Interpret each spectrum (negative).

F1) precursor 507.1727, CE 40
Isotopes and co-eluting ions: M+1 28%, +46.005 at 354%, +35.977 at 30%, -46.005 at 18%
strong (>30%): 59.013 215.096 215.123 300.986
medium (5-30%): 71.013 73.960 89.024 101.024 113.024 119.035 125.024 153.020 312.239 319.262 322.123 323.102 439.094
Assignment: The ion is C21H31O14-. Much of the strong signal is not assigned to this ion. It comes off at 5.0 min.

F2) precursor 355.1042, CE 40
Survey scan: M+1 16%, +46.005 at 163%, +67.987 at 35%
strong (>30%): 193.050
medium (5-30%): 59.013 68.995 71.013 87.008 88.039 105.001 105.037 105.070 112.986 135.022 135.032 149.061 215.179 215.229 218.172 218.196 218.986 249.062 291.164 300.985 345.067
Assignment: Likely formula C16H20O9 ([M-H]-, ion C16H19O9-). It comes off at 5.0 min.

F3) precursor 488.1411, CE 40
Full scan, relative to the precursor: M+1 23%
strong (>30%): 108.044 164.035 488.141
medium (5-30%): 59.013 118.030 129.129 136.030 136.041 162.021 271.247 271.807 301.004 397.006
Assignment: Mass differences fit C12H20O10 to 164.035. It comes off at 5.0 min.

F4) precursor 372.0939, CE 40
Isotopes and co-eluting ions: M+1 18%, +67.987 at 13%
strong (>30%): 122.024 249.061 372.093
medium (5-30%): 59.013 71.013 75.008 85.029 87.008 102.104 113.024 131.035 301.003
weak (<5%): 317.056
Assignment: The ion is C15H18NO10-. It comes off at 5.0 min.

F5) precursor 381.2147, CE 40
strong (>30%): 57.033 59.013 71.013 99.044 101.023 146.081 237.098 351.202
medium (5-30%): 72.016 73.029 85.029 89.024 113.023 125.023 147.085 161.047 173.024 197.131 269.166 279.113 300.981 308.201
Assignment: Candidate ion formulas, none certain: C18H29N4O5- (77% of fragment height). Top candidate: [M-H]- of C18H30N4O5. Under C18H29N4O5-: fragment formulas: 351.202 C17H27N4O4-, 237.098 C10H13N4O3-, 161.047 C7H5N4O-, 146.081 C6H12NO3-, 125.023 C6H5O3-, 113.023 C5H5O3-, 101.023 C4H5O3-, 99.044 C5H7O2-, 89.024 C3H5O3-, 85.029 C4H5O2-, 73.029 C3H5O2-, 71.013 C3H3O2-, 59.013 C2H3O2-, 57.033 C3H5O-. Mass differences fit CH2O to 351.202. The spectrum may be mixed. It comes off at 5.0 min.

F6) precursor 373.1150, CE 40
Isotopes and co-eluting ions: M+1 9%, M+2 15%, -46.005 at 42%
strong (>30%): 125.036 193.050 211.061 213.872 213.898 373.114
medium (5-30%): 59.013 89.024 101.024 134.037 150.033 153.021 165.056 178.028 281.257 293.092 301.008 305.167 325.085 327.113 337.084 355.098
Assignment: The ion is C16H21O10-. This scan alone may not settle the call. It comes off at 5.0 min.

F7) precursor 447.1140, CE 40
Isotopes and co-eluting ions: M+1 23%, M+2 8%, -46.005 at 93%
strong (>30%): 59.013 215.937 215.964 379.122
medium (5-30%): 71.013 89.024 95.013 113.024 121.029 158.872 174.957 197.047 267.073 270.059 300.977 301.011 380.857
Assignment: Best ion formula, uncertain: C18H23O13-. Another ion of the same compound would help confirm this. (p = 0.76). It comes off at 5.0 min.
Assigned peaks: 59.013: C2H3O2-; 71.013: C3H3O2-; 89.024: C3H5O3-; 95.013: C5H3O2-; 113.024: C5H5O3-; 121.029: C7H5O2-

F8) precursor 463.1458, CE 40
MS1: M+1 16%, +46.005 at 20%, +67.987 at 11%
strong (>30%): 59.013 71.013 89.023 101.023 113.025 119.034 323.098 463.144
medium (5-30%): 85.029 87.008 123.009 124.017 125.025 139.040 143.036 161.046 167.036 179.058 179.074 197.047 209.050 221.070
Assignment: The ion is C19H27O13-. This scan alone may not settle the call. (p = 0.95). It comes off at 5.0 min.
Assigned peaks: 59.013: C2H3O2-; 71.013: C3H3O2-; 85.029: C4H5O2-; 87.008: C3H3O3-; 89.023: C3H5O3-; 101.023: C4H5O3-; 113.025: C5H5O3-; 119.034: C4H7O4-; 124.017: C6H4O3-•; 463.144: C19H27O13- (precursor)

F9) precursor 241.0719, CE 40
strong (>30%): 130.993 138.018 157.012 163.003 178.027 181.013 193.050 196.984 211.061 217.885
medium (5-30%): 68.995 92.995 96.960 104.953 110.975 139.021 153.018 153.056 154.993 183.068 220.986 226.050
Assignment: Best ion formula, uncertain: C11H13O6-. The spectrum may be mixed. It comes off at 5.1 min.

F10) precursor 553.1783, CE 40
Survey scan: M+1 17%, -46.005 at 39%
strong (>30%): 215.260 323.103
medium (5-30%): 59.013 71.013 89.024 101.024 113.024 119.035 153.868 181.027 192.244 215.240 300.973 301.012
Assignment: Best ion formula, uncertain: C22H33O16-. Another ion of the same compound would help confirm this. Much of the strong signal is not assigned to this ion. It comes off at 5.0 min.

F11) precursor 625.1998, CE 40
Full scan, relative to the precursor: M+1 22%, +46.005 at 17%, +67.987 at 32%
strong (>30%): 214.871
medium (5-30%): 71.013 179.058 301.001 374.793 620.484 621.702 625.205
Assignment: The ion is C25H37O18-. This scan alone may not settle the call. Much of the strong signal is not assigned to this ion. It comes off at 5.1 min.

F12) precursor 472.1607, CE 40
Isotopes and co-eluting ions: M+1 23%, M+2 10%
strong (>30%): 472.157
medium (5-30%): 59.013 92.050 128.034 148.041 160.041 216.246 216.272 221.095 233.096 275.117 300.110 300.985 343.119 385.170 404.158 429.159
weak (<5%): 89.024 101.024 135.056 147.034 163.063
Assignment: Not annotated. It comes off at 5.0 min.

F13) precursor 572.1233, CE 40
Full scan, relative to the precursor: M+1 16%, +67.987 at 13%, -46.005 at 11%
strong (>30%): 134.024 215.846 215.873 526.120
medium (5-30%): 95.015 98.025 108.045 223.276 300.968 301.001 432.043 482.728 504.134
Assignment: Best ion formula, uncertain: C21H27NNaO16-. Another ion of the same compound would help confirm this. It comes off at 5.0 min.

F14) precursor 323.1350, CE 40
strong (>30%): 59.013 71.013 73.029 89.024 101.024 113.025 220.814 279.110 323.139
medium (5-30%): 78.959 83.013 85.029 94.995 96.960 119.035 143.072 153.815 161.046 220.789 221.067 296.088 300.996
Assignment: No confident match or formula. The spectrum may be mixed. It comes off at 5.0 min.

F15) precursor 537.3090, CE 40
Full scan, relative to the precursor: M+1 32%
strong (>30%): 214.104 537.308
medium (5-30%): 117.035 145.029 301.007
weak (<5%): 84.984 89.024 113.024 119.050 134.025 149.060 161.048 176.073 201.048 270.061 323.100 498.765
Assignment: Unknown. It comes off at 5.1 min.

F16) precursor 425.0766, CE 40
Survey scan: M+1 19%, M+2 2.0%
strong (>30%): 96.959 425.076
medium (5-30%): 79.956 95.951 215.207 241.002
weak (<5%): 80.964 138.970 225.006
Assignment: Candidate ion formulas, none certain: C16H17N4O8S- (87% of fragment height). It comes off at 5.0 min.

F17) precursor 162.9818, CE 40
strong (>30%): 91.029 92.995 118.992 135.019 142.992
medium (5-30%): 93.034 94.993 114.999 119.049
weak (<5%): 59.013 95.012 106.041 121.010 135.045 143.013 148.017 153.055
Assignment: Mass differences fit CO2 to 118.992. The spectrum may be mixed. It comes off at 5.0 min.

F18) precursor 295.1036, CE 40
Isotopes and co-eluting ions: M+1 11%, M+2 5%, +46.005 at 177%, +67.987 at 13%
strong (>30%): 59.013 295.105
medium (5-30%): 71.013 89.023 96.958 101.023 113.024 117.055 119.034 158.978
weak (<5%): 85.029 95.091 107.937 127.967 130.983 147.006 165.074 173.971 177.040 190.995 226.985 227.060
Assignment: No annotation. It comes off at 5.0 min.

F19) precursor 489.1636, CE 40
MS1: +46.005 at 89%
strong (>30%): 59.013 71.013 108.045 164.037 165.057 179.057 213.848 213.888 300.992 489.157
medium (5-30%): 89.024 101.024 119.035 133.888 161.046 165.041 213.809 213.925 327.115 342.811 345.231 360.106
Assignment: Mass differences fit C12H20O10 to 165.057. It comes off at 5.0 min.

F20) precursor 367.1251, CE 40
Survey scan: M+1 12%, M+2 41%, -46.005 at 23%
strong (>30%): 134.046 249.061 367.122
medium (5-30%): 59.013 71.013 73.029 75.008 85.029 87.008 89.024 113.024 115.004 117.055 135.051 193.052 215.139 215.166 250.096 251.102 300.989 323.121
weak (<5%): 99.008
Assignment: Best ion formula, uncertain: C14H23O11-. (p = 0.81). It comes off at 5.1 min.
Assigned peaks: 59.013: C2H3O2-; 71.013: C3H3O2-; 73.029: C3H5O2-; 75.008: C2H3O3-; 85.029: C4H5O2-; 87.008: C3H3O3-; 89.024: C3H5O3-; 99.008: C4H3O3-; 113.024: C5H5O3-; 115.004: C4H3O4-; 117.055: C5H9O3-; 249.061: C9H13O8-; 367.122: C14H23O11- (precursor)

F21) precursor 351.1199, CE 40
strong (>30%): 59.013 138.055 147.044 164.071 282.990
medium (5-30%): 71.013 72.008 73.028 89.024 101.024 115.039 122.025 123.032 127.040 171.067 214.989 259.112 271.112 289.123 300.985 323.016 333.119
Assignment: Best ion formula, uncertain: C16H19N2O7-. This scan alone may not settle the call. (p = 0.86) The spectrum may be mixed. It comes off at 5.0 min.
Assigned peaks: 59.013: C2H3O2-; 71.013: C3H3O2-; 72.008: C2H2NO2-; 73.028: C3H5O2-; 89.024: C3H5O3-; 101.024: C4H5O3-; 115.039: C5H7O3-; 123.032: C6H5NO2-•; 127.040: C6H7O3-; 138.055: C7H8NO2-; 147.044: C9H7O2-; 164.071: C9H10NO2-

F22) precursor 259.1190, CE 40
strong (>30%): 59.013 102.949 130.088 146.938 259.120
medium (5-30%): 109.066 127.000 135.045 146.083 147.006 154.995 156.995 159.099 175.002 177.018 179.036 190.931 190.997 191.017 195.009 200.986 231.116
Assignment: Not annotated. The spectrum may be mixed. It comes off at 5.1 min.

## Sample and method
Organism: Triticum aestivum
Instrument: Thermo Q Exactive HF-X Orbitrap
Study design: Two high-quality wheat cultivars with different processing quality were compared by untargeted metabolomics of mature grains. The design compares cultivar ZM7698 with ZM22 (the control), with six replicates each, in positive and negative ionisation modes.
Sample metadata: material: grain; method: negative polarity, C18; extract: 80% methanol; strain: Zhengmai 7698; cultivar: ZM7698
Dataset: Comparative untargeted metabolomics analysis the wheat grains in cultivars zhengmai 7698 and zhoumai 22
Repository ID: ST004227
